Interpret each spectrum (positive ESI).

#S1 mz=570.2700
strong (>30%): 212.0682 401.2079 [C22H29N2O5+] 495.1905 [C30H27N2O5+] 512.2161 [C30H30N3O5+]
medium (5-30%): 112.0156 [C5H4O3+•] 182.0579 195.0409 227.0691 245.0917 [C13H13N2O3+] 339.0757 [C21H11N2O3+] 386.2112 [C26H28NO2+] 439.1279 [C26H19N2O5+] 449.2653 516.6825
Assignment: Ion formula probably C32H36N5O5+. Retention 240 s.

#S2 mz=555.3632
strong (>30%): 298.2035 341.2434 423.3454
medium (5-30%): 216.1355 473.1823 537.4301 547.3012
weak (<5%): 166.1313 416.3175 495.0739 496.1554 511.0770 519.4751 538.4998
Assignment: Formula candidates: C29H51N2O8+ (score 0.16, explains 49%). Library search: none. Retention 214 s.

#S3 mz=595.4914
strong (>30%): 97.1008 [C7H13+] 139.1116 [C9H15O+] 279.2316 [C18H31O2+] 316.2007 559.4719 [C36H63O4+] 577.4811 [C36H65O5+]
medium (5-30%): 95.0854 [C7H11+] 109.1010 [C8H13+] 111.1167 [C8H15+] 121.1011 [C9H13+] 123.1163 [C9H15+] 135.1163 [C10H15+] 391.3559 [C26H47O2+] 541.4605 [C36H61O3+]
Assignment: The ion is C36H67O6+. This ion alone may not settle the call. Retention 492 s.

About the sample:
Organism: Homo sapiens
Acquired on: LTQ Velos ETD
Study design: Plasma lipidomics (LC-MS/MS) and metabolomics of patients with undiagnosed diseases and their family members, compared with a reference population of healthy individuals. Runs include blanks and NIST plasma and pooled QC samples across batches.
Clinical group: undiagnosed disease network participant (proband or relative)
Material: blood plasma
Method: LC-MS/MS lipidomics, positive mode
Data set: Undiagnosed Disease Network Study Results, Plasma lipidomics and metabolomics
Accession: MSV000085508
